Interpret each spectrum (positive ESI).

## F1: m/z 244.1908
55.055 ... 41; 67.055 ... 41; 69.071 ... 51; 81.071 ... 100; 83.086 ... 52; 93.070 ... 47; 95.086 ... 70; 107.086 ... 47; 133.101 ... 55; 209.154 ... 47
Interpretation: C13H26NO3+; most likely C13H25NO3 as [M+H]+. No structure assigned. Confidence 0.81. Energy setting: 27.5.
Ranked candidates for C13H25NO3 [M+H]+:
- 13-amino-13-oxotridecanoic acid, NC(=O)CCCCCCCCCCCC(=O)O (in silico): 18%
- other: 82%
Annotated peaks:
- m/z 209.154 C13H21O2+ (H2O + NH3 lost)
- m/z 133.101 C10H13+
- m/z 107.086 C8H11+
- m/z 95.086 C7H11+
- m/z 93.070 C7H9+
- m/z 83.086 C6H11+
- m/z 81.071 C6H9+
- m/z 69.071 C5H9+
- m/z 67.055 C5H7+
- m/z 55.055 C4H7+

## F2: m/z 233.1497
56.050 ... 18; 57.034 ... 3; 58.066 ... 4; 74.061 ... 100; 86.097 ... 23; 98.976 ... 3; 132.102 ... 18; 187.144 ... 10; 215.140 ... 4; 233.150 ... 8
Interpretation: C10H21N2O4+; most likely C10H20N2O4 as [M+H]+. No structure assigned. Confidence 0.99. Energy setting: 27.5.
Ranked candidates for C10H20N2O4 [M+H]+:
- Threonylleucine, CC(C)CC(NC(=O)C(N)C(C)O)C(=O)O: 30%
- Thr-Ile, CCC(C)C(NC(=O)C(N)C(C)O)C(=O)O: 10%
- other: 60%
Annotated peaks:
- m/z 233.150 C10H21N2O4+ (precursor)
- m/z 187.144 C9H19N2O2+ (CH2O2 lost)
- m/z 132.102 C6H14NO2+
- m/z 86.097 C5H12N+
- m/z 74.061 C3H8NO+
- m/z 56.050 C3H6N+

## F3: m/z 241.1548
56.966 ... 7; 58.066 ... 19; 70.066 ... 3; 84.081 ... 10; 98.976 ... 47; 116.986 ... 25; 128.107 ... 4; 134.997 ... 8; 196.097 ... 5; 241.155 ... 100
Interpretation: Best ion formula, uncertain: C12H21N2O3+. This spectrum alone may not be enough to confirm it. Energy setting: 27.5.

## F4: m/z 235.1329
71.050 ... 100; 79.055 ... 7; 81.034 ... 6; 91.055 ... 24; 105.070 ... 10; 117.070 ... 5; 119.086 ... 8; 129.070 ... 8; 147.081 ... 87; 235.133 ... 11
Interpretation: C14H19O3+; most likely C14H18O3 as [M+H]+. No structure assigned. Confidence 0.74. Energy setting: 27.5.
Annotated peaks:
- m/z 235.133 C14H19O3+ (precursor)
- m/z 147.081 C10H11O+ (C4H8O2 lost)
- m/z 129.070 C10H9+
- m/z 119.086 C9H11+
- m/z 117.070 C9H9+
- m/z 105.070 C8H9+
- m/z 91.055 C7H7+
- m/z 81.034 C5H5O+
- m/z 79.055 C6H7+
- m/z 71.050 C4H7O+

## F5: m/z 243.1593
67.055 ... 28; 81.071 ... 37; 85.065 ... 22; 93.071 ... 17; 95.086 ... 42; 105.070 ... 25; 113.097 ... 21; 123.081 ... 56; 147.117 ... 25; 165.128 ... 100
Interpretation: Ion formula C13H23O4+; adduct and structure open. Confidence 1.00. Energy setting: 27.5.
Annotated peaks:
- m/z 165.128 C11H17O+ (C2H6O3 lost)
- m/z 147.117 C11H15+ (C2H8O4 lost)
- m/z 123.081 C8H11O+
- m/z 113.097 C7H13O+
- m/z 105.070 C8H9+
- m/z 95.086 C7H11+
- m/z 93.071 C7H9+
- m/z 85.065 C5H9O+
- m/z 81.071 C6H9+
- m/z 67.055 C5H7+

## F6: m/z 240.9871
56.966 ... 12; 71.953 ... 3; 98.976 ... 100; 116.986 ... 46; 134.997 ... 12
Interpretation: Likely inorganic or metal-containing ion. Confidence 0.80. Energy setting: 27.5.

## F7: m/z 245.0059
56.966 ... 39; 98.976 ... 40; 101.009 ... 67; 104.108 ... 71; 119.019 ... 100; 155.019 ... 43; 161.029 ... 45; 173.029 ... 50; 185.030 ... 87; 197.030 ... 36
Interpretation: Unknown. Energy setting: 27.5.

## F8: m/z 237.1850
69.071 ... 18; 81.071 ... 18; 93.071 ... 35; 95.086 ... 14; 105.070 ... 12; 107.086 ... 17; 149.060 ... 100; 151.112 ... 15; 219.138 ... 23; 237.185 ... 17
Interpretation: C15H25O2+; most likely C15H24O2 as [M+H]+. No structure assigned. Confidence 0.92. Energy setting: 27.5.
Annotated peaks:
- m/z 237.185 C15H25O2+ (precursor)
- m/z 151.112 C10H15O+ (C5H10O lost)
- m/z 107.086 C8H11+
- m/z 105.070 C8H9+
- m/z 95.086 C7H11+
- m/z 93.071 C7H9+
- m/z 81.071 C6H9+
- m/z 69.071 C5H9+

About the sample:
Study organism: Platycodon grandiflorus
Instrument: Q Exactive
Study: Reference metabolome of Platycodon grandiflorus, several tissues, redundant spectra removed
